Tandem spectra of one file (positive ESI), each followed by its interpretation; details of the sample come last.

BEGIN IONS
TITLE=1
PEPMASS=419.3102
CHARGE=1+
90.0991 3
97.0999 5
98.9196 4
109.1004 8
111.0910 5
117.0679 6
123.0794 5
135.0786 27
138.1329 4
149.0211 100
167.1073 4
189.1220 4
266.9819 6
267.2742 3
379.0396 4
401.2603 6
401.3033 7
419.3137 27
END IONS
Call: Best ion formula, uncertain: C18H35N12+. This scan alone may not settle the call. Elutes at 75.3 min.

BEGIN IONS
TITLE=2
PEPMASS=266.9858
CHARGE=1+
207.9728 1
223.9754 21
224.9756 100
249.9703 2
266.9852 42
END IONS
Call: Reads as inorganic or metal-containing ion. Confidence 0.80. Elutes at 69.0 min.

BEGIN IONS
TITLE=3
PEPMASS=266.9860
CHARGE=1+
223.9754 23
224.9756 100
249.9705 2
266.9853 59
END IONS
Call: Reads as inorganic or metal-containing ion. Confidence 0.80. Elutes at 68.0 min.

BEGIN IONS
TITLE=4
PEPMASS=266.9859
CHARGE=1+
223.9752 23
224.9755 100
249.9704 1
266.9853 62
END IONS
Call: Reads as inorganic or metal-containing ion. Confidence 0.80. Elutes at 67.0 min.

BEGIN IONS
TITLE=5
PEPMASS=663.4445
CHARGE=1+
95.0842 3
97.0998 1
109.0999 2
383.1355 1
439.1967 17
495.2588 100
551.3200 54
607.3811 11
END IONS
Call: Precursor loses C4H8 to 607.3811. Formula candidates: C38H63O9+ (86% of fragment height). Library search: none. Elutes at 64.1 min.

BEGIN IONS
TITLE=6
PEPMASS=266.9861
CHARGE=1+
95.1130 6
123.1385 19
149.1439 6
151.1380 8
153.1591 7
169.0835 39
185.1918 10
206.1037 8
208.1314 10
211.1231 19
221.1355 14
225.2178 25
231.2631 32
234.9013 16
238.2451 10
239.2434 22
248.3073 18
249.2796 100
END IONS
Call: Reads as inorganic or metal-containing ion. This scan alone may not settle the call. Confidence 0.78. Elutes at 64.2 min.

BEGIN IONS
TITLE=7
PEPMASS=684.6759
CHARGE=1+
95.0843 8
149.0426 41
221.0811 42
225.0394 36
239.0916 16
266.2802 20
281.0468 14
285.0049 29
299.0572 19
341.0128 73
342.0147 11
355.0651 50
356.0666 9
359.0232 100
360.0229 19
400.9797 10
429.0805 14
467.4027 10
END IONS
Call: Reads as siloxane background ion. Confidence 0.95. Elutes at 69.6 min.

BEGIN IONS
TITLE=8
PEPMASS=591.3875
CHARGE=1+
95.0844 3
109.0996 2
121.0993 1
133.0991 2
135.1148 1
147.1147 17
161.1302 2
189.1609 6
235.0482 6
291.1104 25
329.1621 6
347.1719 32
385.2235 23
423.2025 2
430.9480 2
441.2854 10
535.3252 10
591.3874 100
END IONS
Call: Best ion formula, uncertain: C32H56NaO8+. Confidence 0.53. Elutes at 63.3 min.
Fragment ions: 347.1719: C16H27O8+; 385.2235: C20H33O7+; 441.2854: C24H41O7+; 535.3252: C28H48NaO8+; 591.3874: precursor

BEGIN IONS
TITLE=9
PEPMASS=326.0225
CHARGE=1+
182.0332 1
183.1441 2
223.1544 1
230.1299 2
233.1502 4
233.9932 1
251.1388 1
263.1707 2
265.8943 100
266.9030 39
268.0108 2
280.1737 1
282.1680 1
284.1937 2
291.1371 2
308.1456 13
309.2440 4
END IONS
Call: Reads as inorganic or metal-containing ion. This scan alone may not settle the call. Confidence 0.78. Elutes at 74.8 min.

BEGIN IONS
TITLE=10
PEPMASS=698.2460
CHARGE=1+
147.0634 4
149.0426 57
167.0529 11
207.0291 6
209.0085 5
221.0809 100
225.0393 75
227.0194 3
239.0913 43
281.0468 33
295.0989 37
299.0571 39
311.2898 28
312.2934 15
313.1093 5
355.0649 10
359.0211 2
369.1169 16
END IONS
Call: Reads as siloxane background ion. Confidence 0.95. Elutes at 64.0 min.

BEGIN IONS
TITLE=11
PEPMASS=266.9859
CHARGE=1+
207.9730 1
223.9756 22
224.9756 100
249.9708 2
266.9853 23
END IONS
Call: Reads as inorganic or metal-containing ion. Confidence 0.80. Elutes at 70.2 min.

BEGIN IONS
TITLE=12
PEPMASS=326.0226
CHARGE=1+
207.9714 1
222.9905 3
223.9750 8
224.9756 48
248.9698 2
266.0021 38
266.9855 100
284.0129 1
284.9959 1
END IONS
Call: Reads as inorganic or metal-containing ion. Confidence 0.80. Elutes at 70.3 min.

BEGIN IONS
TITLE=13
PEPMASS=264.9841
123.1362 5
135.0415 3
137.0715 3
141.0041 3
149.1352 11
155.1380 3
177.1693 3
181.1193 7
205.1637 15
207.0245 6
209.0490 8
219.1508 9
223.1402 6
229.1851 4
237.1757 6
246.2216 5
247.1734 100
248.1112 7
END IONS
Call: Reads as inorganic or metal-containing ion. This scan alone may not settle the call. Confidence 0.78. Elutes at 75.0 min.

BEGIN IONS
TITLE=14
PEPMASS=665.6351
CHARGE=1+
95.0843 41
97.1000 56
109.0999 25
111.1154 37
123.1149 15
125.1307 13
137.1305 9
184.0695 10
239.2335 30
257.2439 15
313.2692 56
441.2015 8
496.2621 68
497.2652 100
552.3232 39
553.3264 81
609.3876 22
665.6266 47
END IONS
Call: Reads as inorganic or metal-containing ion. This scan alone may not settle the call. Confidence 0.77. Elutes at 68.1 min.

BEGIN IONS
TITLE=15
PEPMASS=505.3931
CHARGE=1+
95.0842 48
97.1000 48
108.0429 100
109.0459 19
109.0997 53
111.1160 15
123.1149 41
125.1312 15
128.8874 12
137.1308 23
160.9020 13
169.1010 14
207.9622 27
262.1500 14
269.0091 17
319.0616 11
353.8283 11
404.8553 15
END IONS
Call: Small ions: 169.1010 C13H13+, 111.1160 C8H15+. No formula scored well. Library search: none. Elutes at 69.2 min.

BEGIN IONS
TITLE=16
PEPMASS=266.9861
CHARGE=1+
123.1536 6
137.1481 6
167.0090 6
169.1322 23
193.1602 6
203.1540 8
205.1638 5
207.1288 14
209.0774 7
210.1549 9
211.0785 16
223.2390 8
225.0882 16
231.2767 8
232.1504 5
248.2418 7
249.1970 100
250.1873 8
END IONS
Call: Reads as inorganic or metal-containing ion. This scan alone may not settle the call. Confidence 0.78. Elutes at 74.1 min.

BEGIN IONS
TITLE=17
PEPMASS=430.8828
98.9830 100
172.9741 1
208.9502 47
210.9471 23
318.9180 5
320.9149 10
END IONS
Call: Reads as inorganic or metal-containing ion. Confidence 0.80. Elutes at 75.5 min.

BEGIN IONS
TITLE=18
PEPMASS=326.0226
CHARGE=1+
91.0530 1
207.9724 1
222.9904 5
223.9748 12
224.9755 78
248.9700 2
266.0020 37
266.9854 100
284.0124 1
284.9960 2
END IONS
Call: Reads as inorganic or metal-containing ion. Confidence 0.80. Elutes at 68.7 min.

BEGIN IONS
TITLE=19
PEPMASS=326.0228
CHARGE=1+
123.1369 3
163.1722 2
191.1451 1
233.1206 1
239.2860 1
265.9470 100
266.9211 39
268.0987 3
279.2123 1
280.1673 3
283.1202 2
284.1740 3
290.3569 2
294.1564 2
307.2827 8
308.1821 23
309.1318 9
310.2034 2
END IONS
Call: Reads as inorganic or metal-containing ion. This scan alone may not settle the call. Confidence 0.78. Elutes at 73.9 min.

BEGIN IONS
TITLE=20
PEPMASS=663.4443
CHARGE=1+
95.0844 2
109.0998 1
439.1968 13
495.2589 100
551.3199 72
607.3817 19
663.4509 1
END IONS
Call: Precursor loses C4H8 to 607.3817. Formula candidates: C38H63O9+ (91% of fragment height). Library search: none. Elutes at 68.3 min.

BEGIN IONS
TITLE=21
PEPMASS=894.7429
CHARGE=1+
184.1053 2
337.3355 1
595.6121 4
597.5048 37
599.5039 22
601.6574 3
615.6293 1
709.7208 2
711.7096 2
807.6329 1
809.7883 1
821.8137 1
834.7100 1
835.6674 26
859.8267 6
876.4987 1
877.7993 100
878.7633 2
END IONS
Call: Best ion formula, uncertain: C57H98NO6+. What was isolated is the M+2 isotope of that ion. Elutes at 68.6 min.

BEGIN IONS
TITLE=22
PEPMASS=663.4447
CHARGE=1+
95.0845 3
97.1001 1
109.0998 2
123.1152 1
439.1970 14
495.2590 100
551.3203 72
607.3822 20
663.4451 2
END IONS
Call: Precursor loses C4H8 to 607.3822. Formula candidates: C38H63O9+ (83% of fragment height). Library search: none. Elutes at 73.6 min.

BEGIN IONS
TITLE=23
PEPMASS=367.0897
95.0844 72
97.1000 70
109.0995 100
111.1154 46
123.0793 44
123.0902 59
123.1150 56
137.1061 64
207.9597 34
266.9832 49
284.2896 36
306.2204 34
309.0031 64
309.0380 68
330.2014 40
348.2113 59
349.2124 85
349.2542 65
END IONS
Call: No formula scored well. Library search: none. Elutes at 75.5 min.

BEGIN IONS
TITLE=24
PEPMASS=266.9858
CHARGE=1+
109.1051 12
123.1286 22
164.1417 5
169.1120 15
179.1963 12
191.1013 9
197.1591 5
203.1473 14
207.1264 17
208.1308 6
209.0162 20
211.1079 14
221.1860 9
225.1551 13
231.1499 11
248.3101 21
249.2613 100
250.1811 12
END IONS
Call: Reads as inorganic or metal-containing ion. This scan alone may not settle the call. Confidence 0.78. Elutes at 65.9 min.

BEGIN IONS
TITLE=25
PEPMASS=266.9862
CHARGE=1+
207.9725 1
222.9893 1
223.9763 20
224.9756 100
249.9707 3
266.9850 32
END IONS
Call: Reads as inorganic or metal-containing ion. Confidence 0.80. Elutes at 75.0 min.

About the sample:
Organism: Homo sapiens
Acquired on: LTQ Orbitrap Velos
Study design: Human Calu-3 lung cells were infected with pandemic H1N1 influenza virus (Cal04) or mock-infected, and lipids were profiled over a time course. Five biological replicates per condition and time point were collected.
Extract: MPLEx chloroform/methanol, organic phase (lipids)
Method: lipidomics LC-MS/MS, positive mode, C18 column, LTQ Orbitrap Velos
Treatment: mock infection
Strain: Calu-3
Material: cultured lung cells, lipid extract
Time: 0 h
Data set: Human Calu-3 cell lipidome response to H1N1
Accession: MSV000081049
